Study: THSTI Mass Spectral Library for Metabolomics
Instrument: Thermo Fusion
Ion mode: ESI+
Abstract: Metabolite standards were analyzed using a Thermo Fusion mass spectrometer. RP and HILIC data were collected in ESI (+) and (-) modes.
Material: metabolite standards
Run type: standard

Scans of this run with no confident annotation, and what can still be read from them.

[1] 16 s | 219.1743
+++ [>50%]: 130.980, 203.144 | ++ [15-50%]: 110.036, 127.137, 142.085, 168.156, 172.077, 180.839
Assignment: Best ion formula, uncertain: C15H23O+. Some main peaks are unassigned, so the spectrum may be mixed.

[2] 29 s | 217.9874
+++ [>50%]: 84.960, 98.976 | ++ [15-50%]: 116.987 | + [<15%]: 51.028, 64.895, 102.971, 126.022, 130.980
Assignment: Reads as inorganic or metal-containing ion. (p = 0.80)

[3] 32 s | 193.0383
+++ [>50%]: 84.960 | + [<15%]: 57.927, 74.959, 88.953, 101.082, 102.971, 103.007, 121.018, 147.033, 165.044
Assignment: Reads as inorganic or metal-containing ion. (p = 0.80)

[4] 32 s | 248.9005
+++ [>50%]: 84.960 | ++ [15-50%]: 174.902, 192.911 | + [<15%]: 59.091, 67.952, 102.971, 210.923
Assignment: Reads as inorganic or metal-containing ion. (p = 0.80)

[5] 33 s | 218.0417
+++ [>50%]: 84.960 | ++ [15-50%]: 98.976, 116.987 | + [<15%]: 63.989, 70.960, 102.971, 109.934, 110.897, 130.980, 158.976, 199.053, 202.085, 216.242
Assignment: Reads as inorganic or metal-containing ion. (p = 0.80)

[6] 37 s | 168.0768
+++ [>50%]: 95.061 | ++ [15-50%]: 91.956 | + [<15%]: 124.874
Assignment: Likely Spinacine, O=C(O)C1Cc2[nH]cnc2CN1 (C7H9N3O2, [M+H]+). (p = 0.72).
Chance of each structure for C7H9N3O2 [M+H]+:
Spinacine, O=C(O)C1Cc2[nH]cnc2CN1, p=0.72
not listed, p=0.28

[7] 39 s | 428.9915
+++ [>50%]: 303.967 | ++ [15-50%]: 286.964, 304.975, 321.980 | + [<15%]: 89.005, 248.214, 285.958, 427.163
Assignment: Reads as inorganic or metal-containing ion. (p = 0.65)

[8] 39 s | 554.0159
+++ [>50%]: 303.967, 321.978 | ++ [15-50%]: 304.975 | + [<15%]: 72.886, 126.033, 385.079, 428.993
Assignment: Reads as inorganic or metal-containing ion. (p = 0.65)

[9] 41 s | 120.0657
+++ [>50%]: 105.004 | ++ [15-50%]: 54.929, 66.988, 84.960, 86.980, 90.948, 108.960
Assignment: Best ion formula, uncertain: C4H10NO3+.

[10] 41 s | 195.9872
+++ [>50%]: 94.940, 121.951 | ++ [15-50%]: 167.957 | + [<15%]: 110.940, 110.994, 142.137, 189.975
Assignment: Reads as inorganic or metal-containing ion. (p = 0.80)

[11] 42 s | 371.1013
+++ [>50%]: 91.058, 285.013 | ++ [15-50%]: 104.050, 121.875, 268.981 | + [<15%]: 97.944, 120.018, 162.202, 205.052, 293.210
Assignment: Reads as siloxane background ion. (p = 0.95)

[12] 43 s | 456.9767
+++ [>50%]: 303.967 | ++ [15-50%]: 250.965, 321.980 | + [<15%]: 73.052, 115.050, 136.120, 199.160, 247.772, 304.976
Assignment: Reads as inorganic or metal-containing ion. (p = 0.65)

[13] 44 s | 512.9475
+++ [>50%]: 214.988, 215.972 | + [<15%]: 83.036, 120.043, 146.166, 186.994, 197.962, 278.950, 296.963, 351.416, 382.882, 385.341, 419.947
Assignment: Reads as inorganic or metal-containing ion. (p = 0.65)

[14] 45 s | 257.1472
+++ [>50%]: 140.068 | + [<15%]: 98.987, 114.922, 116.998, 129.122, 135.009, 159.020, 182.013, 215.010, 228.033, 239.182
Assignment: Best ion formula, uncertain: C10H22N2NaO4+. (p = 0.51)

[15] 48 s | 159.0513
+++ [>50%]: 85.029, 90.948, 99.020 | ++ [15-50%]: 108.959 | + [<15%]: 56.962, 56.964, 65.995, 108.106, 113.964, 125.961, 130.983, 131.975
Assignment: Likely formula C4H6N4O3 ([M+H]+, ion C4H7N4O3+).

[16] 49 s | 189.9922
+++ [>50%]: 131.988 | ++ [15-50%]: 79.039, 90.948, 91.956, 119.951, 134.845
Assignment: Reads as inorganic or metal-containing ion. (p = 0.80)
